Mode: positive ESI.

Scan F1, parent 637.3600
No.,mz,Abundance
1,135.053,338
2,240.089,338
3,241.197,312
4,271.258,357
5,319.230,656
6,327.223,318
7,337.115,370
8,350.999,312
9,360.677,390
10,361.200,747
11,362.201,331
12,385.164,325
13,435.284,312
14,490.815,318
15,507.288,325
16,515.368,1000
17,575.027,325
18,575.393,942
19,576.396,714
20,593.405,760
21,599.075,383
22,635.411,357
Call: Ion formula probably C33H50N4NaO7+. This ion alone may not settle the call. Retention time: 6.5 min.
Annotated peaks: 515.368 = C31H48N4NaO+

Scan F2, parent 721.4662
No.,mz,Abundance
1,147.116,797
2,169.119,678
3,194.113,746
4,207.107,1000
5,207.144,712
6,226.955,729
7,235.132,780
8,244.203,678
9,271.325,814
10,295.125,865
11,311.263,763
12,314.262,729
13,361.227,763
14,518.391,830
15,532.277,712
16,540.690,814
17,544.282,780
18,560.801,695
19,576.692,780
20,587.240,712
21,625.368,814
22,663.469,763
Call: Ion formula probably C44H65O8+. This ion alone may not settle the call. Retention time: 6.8 min.

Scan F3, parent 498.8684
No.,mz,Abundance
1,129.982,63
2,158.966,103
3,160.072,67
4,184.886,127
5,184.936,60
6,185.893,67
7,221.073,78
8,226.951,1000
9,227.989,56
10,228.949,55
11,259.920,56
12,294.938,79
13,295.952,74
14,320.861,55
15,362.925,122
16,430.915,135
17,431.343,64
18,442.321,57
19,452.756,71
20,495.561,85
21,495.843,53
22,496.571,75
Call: Reads as inorganic or metal-containing ion. This scan alone may not settle the call. Retention time: 11.0 min.

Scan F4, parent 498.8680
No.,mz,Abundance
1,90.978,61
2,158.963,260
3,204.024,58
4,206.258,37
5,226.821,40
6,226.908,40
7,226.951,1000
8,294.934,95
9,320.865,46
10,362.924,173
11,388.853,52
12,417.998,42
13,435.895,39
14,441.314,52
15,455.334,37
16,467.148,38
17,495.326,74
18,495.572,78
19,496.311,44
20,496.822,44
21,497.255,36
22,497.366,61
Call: Reads as inorganic or metal-containing ion. Retention time: 11.0 min.

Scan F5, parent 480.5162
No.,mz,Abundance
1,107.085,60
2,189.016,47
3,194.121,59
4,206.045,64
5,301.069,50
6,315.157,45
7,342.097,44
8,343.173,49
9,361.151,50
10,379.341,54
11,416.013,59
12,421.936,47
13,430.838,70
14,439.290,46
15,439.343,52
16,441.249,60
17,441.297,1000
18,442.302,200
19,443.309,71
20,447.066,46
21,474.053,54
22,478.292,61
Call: Ion formula probably C32H66NO+. Much of the strong signal is not assigned to this ion. Retention time: 11.0 min.

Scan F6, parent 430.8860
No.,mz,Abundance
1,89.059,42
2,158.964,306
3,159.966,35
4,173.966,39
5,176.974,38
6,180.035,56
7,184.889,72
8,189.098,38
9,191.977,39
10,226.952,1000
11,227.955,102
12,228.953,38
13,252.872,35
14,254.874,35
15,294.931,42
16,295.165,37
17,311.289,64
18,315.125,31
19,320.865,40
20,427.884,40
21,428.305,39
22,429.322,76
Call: Reads as inorganic or metal-containing ion. This scan alone may not settle the call. Retention time: 11.3 min.

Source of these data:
Source: Cyanobacteria
Acquired on: maXis
Preparation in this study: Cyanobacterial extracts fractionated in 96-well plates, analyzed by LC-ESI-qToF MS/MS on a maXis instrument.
Run details: method: LC-ESI-qToF MS/MS, maXis
Data set: Cyanobacteria
MassIVE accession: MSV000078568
